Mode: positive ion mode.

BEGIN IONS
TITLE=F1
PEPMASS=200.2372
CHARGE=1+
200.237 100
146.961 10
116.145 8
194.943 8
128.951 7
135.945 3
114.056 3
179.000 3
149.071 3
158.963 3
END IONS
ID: Ion formula probably C13H30N+. tR 116 s.

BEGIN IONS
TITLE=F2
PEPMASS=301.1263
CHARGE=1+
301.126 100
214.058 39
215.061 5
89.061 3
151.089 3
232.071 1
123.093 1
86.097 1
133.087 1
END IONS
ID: Ion C13H18N4NaO3+, likely [M+Na]+ of C13H18N4O3; structure open. This ion alone may not settle the call. Confidence 0.75. tR 111 s.
Peak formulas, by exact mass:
  151.089 = C8H11N2O+
  214.058 = C9H9N3NaO2+ (C4H9NO lost)
  301.126 = C13H18N4NaO3+ (precursor)

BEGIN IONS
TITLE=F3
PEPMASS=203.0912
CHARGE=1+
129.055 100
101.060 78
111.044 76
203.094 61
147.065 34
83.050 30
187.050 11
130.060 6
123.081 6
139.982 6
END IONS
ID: Ion C9H15O5+, likely [M+H]+ of C9H14O5; structure open. Confidence 0.72. tR 103 s.
Peak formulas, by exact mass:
  83.050 = C5H7O+
  101.060 = C5H9O2+
  111.044 = C6H7O2+ (C3H8O3 lost)
  123.081 = C8H11O+ (CH4O4 lost)
  129.055 = C6H9O3+ (C3H6O2 lost)
  147.065 = C6H11O4+ (C3H4O lost)
  203.094 = C9H15O5+ (precursor)
Structure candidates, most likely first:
  6-(2,3-dihydroxypropoxy)-6-oxohexanoic acid, O=C(O)CCCCC(=O)OCC(O)CO as [M+H-H2O]+ (9%)
  6-(oxiran-2-ylmethoxy)-6-oxohexanoic acid, O=C(O)CCCCC(=O)OCC1CO1 as [M+H]+ (3%)
  O=C1CCCCC(=O)OCC(O)CO1 as [M+H]+ (in silico) (3%)
  something else (85%)

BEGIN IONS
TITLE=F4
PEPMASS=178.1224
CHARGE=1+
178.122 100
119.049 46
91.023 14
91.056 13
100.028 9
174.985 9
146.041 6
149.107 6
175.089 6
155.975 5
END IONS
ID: Ion formula C11H16NO+; adduct and structure open. A better scan would help confirm this. tR 114 s.

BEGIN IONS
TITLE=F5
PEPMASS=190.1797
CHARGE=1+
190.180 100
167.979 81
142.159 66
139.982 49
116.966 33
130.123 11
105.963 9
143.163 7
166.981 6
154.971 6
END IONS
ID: Ion C10H24NO2+, likely [M+H]+ of C10H23NO2; structure open. tR 121 s.

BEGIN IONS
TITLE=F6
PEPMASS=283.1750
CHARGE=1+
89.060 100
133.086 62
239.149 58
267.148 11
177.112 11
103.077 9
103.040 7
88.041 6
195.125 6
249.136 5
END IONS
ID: Ion C12H27O7+, likely [M+H]+ of C12H26O7; structure open. Confidence 0.74. tR 98 s.
Peak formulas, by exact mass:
  89.060 = C4H9O2+
  103.040 = C4H7O3+
  103.077 = C5H11O2+
  177.112 = C8H17O4+
  195.125 = C8H19O5+ (C4H8O2 lost)
  239.149 = C10H23O6+ (C2H4O lost)
  249.136 = C11H21O6+ (CH6O lost)
Structure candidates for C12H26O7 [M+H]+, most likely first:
  Hexaethylene glycol, OCCOCCOCCOCCOCCOCCO (38%)
  something else (62%)

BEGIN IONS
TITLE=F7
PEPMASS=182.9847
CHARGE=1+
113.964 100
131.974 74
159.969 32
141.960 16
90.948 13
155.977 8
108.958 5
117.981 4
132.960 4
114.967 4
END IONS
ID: Likely inorganic or metal-containing ion. Confidence 0.80. tR 104 s.

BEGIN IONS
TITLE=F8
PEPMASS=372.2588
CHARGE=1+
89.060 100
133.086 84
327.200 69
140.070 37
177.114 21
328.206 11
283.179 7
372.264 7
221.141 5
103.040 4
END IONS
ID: Ion formula C16H38NO8+; adduct and structure open. Likely class: Organooxygen compounds. A better scan would help confirm this. Confidence 0.93. tR 111 s.
Peak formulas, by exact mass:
  89.060 = C4H9O2+
  103.040 = C4H7O3+
  177.114 = C8H17O4+
  327.200 = C14H31O8+ (C2H7N lost)
  372.264 = C16H38NO8+ (precursor)

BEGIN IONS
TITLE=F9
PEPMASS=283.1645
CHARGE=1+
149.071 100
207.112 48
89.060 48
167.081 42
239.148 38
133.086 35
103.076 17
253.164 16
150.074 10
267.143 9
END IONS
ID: Ion formula probably C14H23N2O4+. Confidence 0.53. tR 107 s.
Peak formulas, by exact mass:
  103.076 = C5H11O2+
  149.071 = C8H9N2O+
  167.081 = C8H11N2O2+
  207.112 = C11H15N2O2+ (C3H8O2 lost)

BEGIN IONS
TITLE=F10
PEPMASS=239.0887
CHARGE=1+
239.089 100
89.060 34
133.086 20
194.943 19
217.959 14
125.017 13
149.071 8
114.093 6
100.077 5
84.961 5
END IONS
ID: Ion formula probably C10H16NaO5+. This ion alone may not settle the call. tR 100 s.

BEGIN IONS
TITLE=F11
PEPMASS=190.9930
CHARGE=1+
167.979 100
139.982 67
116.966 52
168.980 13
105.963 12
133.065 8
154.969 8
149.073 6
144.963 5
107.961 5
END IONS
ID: Likely inorganic or metal-containing ion. Confidence 0.80. tR 104 s.

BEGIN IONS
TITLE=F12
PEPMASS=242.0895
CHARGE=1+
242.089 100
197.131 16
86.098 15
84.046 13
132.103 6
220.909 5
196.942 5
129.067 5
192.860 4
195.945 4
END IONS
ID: Ion formula C11H13N3NaO2+; adduct and structure open. This ion alone may not settle the call. tR 114 s.

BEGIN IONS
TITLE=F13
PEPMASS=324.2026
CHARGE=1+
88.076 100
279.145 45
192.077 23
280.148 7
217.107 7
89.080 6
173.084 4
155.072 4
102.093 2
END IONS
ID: Ion formula C14H30NO7+; adduct and structure open. A better scan would help confirm this. Confidence 0.90. tR 120 s.
Peak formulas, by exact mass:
  279.145 = C12H23O7+ (C2H7N lost)

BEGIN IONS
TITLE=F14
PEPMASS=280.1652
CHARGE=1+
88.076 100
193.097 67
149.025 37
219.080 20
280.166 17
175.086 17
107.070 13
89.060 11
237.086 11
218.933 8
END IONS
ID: Ion formula probably C14H22N3O3+. Confidence 0.52. tR 101 s.
Peak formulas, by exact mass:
  88.076 = C4H10NO+
  107.070 = C4H11O3+
  149.025 = C8H5O3+
  175.086 = C10H11N2O+
  193.097 = C10H13N2O2+ (C4H9NO lost)
  280.166 = C14H22N3O3+ (precursor)

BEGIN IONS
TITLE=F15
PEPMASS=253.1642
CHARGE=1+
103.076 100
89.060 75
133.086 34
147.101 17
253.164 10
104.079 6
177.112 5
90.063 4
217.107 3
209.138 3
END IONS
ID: Likely 2,5,8,11,14-Pentaoxahexadecan-16-ol, COCCOCCOCCOCCOCCO or a close isomer (C11H24O6, [M+H]+). Likely class: Organooxygen compounds. Confidence 0.84. tR 111 s.
Peak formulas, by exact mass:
  89.060 = C4H9O2+
  103.076 = C5H11O2+
  147.101 = C7H15O3+
  177.112 = C8H17O4+ (C3H8O2 lost)
  253.164 = C11H25O6+ (precursor)
Structure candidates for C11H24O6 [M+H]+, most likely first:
  2,5,8,11,14-Pentaoxahexadecan-16-ol, COCCOCCOCCOCCOCCO (42%)
  something else (58%)

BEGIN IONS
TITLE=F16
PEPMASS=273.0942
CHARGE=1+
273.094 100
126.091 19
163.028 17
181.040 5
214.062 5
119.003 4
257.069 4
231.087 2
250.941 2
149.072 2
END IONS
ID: Ion formula C10H18NaO7+; adduct and structure open. This ion alone may not settle the call. tR 118 s.

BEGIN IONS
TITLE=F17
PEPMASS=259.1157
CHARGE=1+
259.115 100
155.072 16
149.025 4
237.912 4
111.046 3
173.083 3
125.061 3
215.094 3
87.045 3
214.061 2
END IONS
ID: Ion C10H20NaO6+, likely [M+Na]+ of C10H20O6; structure open. This ion alone may not settle the call. Confidence 0.88. tR 119 s.
Peak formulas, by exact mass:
  87.045 = C4H7O2+
  111.046 = C6H7O2+
  125.061 = C7H9O2+
  173.083 = C8H13O4+ (C2H7NaO2 lost)
  259.115 = C10H20NaO6+ (precursor)

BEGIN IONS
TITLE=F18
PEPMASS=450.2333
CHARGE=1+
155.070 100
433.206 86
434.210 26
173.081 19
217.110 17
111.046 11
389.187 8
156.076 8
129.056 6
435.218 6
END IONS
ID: [M+NH4]+ of C20H32O10, probably 1,4,7,14,17,20-hexaoxacyclohexacosane-8,13,21,26-tetrone, O=C1CCCCC(=O)OCCOCCOC(=O)CCCCC(=O)OCCOCCO1. Likely class: Carboxylic acids and derivatives. Confidence 0.74. tR 97 s.
Peak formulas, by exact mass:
  111.046 = C6H7O2+
  129.056 = C6H9O3+
  173.081 = C8H13O4+
  433.206 = C20H33O10+ (NH3 lost)
Structure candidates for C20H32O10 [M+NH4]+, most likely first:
  1,4,7,14,17,20-hexaoxacyclohexacosane-8,13,21,26-tetrone, O=C1CCCCC(=O)OCCOCCOC(=O)CCCCC(=O)OCCOCCO1 (74%)
  something else (26%)

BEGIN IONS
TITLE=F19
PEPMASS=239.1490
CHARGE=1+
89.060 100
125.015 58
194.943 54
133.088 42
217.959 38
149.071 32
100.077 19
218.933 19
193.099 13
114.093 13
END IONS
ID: Ion formula probably C10H23O6+. Possibly formed in the source. tR 103 s.

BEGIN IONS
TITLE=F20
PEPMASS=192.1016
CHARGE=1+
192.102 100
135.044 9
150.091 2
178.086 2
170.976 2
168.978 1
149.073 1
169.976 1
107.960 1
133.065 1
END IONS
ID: Ion formula probably C11H14NO2+. A better scan would help confirm this. Confidence 0.87. tR 108 s.
Peak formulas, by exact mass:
  133.065 = C9H9O+ (C2H5NO lost)
  135.044 = C8H7O2+ (C3H7N lost)
  150.091 = C9H12NO+ (C2H2O lost)
  178.086 = C10H12NO2+ (CH2 lost)
  192.102 = C11H14NO2+ (precursor)

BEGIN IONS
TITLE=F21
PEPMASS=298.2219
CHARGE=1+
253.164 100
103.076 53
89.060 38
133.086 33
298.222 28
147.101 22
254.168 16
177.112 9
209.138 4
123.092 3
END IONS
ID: Ion formula probably C13H32NO6+. Confidence 0.57. tR 106 s.
Peak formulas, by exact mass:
  89.060 = C4H9O2+
  103.076 = C5H11O2+
  147.101 = C7H15O3+
  253.164 = C11H25O6+ (C2H7N lost)
  298.222 = C13H32NO6+ (precursor)

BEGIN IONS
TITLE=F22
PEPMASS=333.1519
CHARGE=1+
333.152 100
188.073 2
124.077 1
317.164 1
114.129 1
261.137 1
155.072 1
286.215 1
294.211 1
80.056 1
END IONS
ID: Ion formula probably C13H26NaO8+. A better scan would help confirm this. tR 120 s.

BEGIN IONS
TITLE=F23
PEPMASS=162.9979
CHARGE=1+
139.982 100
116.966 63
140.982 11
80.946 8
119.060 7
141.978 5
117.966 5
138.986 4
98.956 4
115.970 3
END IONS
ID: Likely inorganic or metal-containing ion. Confidence 0.80. tR 113 s.

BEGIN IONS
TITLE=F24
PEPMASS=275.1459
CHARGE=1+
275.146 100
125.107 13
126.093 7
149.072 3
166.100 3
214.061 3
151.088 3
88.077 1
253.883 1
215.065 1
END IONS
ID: Ion formula probably C11H24NaO6+. This ion alone may not settle the call. tR 116 s.

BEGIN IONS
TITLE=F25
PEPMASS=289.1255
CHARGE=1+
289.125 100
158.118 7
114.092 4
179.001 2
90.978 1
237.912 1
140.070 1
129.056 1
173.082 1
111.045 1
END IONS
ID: Ion formula C11H22NaO7+; adduct and structure open. This ion alone may not settle the call. tR 108 s.

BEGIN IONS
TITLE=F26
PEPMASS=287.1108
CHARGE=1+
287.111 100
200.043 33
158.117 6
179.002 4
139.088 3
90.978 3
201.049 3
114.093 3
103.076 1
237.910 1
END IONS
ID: Ion C12H16N4NaO3+, likely [M+Na]+ of C12H16N4O3; structure open. This ion alone may not settle the call. Confidence 0.77. tR 108 s.
Peak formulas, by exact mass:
  90.978 = C3NaO2+
  114.093 = C6H12NO+
  139.088 = C7H11N2O+
  200.043 = C8H7N3NaO2+ (C4H9NO lost)
  287.111 = C12H16N4NaO3+ (precursor)

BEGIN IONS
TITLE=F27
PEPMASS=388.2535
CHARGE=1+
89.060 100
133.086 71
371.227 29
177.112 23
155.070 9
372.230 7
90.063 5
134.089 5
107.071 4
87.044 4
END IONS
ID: [M+NH4]+ of C16H34O9, probably Octaethylene glycol, OCCOCCOCCOCCOCCOCCOCCOCCO. Likely class: Organooxygen compounds. Confidence 0.90. tR 122 s.
Peak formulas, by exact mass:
  89.060 = C4H9O2+ (*CCOCCO)
  177.112 = C8H17O4+ (*CCOCCOCCOCCO)
  371.227 = C16H35O9+ (NH3 lost)
Structure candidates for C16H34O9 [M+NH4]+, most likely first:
  Octaethylene glycol, OCCOCCOCCOCCOCCOCCOCCOCCO (90%)
  something else (10%)

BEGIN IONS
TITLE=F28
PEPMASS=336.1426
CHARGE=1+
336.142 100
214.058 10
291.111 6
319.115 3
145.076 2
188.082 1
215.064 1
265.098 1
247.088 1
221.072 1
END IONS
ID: Ion formula probably C16H19N5NaO2+. A better scan would help confirm this. Confidence 0.60. tR 101 s.
Peak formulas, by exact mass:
  214.058 = C9H9N3NaO2+
  221.072 = C14H9N2O+
  319.115 = C16H16N4NaO2+ (NH3 lost)
  336.142 = C16H19N5NaO2+ (precursor)

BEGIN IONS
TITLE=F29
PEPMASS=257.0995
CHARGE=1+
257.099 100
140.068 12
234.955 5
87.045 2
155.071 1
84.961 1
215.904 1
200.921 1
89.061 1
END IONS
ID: Ion formula probably C10H18NaO6+. This ion alone may not settle the call. tR 97 s.

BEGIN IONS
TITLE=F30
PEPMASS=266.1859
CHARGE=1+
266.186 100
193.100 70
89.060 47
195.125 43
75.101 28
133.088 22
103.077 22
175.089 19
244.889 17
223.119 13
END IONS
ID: Ion formula C14H24N3O2+; adduct and structure open. A better scan would help confirm this. Confidence 0.95. tR 114 s.
Peak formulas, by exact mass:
  103.077 = C5H11O2+
  193.100 = C10H13N2O2+ (C4H11N lost)
  266.186 = C14H24N3O2+ (precursor)

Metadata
Sample origin: Homo sapiens
Instrument: Q Exactive
Study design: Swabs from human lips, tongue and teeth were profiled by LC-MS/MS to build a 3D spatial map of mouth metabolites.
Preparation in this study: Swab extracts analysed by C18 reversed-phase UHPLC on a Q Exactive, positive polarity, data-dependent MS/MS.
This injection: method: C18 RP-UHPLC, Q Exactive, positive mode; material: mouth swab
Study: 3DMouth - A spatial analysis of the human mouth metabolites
